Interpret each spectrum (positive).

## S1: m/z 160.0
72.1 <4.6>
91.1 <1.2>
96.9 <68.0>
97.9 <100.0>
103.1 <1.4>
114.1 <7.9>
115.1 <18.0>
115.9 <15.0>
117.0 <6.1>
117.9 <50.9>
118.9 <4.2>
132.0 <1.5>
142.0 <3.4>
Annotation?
Reads as inorganic or metal-containing ion. tR 46 s.

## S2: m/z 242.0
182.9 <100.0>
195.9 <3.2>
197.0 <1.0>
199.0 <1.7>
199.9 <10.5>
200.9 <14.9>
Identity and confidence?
Reads as inorganic or metal-containing ion. tR 70 s.

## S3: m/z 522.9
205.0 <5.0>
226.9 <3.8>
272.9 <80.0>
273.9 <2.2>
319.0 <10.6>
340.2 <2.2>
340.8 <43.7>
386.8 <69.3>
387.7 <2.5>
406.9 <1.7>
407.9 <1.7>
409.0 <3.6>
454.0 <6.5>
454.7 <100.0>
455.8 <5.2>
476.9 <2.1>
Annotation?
Reads as inorganic or metal-containing ion. tR 77 s.

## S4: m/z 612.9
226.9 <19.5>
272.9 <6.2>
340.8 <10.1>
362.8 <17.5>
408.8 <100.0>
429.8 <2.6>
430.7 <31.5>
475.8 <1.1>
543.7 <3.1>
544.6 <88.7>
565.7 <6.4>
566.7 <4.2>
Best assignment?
Reads as inorganic or metal-containing ion. tR 79 s.

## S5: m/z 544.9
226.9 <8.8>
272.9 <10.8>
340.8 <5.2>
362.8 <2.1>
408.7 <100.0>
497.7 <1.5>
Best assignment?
Reads as inorganic or metal-containing ion. tR 79 s.

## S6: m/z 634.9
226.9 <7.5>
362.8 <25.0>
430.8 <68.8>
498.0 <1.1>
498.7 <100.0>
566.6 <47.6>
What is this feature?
Reads as inorganic or metal-containing ion. tR 82 s.

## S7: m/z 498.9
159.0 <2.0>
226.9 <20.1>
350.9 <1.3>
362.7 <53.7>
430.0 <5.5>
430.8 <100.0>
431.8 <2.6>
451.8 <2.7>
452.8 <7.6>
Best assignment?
Reads as inorganic or metal-containing ion. tR 90 s.

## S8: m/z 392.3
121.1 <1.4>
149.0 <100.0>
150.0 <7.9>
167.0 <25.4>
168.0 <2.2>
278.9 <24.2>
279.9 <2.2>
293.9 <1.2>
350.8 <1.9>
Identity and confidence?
Reads as siloxane background ion. tR 137 s.

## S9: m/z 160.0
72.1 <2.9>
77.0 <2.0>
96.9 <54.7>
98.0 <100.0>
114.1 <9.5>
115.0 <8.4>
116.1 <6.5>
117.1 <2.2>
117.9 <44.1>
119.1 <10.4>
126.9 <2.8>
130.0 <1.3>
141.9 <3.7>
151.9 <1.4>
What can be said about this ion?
Reads as inorganic or metal-containing ion. tR 252 s.

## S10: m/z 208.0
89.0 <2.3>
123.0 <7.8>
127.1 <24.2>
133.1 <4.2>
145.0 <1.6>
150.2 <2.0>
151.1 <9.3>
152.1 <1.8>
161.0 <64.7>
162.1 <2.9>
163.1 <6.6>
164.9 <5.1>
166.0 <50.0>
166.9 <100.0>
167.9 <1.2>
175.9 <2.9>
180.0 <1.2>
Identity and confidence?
Reads as inorganic or metal-containing ion. A better scan would help confirm this. tR 789 s.

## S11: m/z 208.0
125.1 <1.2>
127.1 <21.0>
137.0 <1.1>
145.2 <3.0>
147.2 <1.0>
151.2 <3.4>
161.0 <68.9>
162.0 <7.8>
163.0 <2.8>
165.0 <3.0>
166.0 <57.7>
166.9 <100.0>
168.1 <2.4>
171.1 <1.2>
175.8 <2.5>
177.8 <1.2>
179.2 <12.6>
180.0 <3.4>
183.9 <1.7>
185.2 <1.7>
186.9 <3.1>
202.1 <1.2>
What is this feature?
Reads as inorganic or metal-containing ion. A better scan would help confirm this. tR 810 s.

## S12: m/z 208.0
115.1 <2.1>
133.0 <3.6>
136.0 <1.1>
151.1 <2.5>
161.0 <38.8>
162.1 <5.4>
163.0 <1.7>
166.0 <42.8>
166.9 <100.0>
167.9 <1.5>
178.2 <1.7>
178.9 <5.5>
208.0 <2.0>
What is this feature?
Reads as inorganic or metal-containing ion. tR 842 s.

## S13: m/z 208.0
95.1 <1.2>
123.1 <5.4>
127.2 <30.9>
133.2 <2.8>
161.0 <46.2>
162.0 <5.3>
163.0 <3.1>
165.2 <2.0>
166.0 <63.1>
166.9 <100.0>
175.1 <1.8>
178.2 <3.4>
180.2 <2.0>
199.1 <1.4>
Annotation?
Reads as inorganic or metal-containing ion. A better scan would help confirm this. tR 889 s.

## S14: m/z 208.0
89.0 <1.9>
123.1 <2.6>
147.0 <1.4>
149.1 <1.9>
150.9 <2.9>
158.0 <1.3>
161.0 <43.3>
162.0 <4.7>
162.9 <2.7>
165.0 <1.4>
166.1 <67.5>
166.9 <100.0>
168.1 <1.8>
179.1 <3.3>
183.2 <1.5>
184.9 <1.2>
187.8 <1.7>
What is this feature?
Reads as inorganic or metal-containing ion. A better scan would help confirm this. tR 916 s.

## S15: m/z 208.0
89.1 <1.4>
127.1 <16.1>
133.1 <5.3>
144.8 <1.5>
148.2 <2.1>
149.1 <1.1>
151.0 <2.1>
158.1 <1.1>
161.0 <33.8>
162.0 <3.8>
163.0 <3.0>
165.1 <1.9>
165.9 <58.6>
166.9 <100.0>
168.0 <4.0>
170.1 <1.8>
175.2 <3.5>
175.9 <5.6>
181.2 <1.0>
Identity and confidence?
Reads as inorganic or metal-containing ion. A better scan would help confirm this. tR 998 s.

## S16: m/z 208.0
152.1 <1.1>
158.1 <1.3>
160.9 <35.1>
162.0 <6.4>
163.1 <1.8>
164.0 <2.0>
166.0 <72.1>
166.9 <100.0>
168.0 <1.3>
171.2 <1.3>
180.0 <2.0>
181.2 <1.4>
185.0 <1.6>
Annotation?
Reads as inorganic or metal-containing ion. tR 1024 s.

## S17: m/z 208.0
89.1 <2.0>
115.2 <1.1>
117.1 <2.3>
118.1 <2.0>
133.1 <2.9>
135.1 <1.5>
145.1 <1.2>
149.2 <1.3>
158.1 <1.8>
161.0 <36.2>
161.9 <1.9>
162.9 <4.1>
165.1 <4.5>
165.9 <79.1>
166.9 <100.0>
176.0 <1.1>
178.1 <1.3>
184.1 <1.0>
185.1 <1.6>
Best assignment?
Reads as inorganic or metal-containing ion. A better scan would help confirm this. tR 1061 s.

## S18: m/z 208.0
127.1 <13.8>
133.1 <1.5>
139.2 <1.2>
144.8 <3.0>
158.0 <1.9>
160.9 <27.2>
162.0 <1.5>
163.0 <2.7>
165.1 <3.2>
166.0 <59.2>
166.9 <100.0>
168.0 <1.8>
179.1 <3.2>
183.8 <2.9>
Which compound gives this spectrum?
Reads as inorganic or metal-containing ion. A better scan would help confirm this. tR 1097 s.

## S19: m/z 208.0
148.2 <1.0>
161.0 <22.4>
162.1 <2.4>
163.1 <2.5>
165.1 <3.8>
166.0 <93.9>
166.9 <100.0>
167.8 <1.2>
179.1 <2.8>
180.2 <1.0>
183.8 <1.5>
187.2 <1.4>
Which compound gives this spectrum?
Reads as inorganic or metal-containing ion. A better scan would help confirm this. tR 1123 s.

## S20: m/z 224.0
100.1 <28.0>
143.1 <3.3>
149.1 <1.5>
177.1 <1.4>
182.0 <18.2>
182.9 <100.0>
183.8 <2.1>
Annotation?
Reads as inorganic or metal-containing ion. A better scan would help confirm this. tR 1125 s.

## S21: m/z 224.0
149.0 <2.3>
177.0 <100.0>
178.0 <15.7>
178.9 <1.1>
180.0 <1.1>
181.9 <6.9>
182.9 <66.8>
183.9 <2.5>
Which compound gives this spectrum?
Reads as inorganic or metal-containing ion. tR 1167 s.

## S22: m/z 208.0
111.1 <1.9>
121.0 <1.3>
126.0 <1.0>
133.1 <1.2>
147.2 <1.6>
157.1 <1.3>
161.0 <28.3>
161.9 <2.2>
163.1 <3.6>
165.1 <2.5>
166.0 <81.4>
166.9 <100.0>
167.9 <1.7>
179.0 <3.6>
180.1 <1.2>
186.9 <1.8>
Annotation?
Reads as inorganic or metal-containing ion. tR 1183 s.

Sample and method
Source: Thalassiosira pseudonana
Instrument: Thermo Scientific LTQ FT Ultra
This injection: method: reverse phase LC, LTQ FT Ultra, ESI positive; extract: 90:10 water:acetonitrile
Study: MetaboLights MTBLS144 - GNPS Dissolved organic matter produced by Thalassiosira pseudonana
Tags: Thalassiosira pseudonana
MassIVE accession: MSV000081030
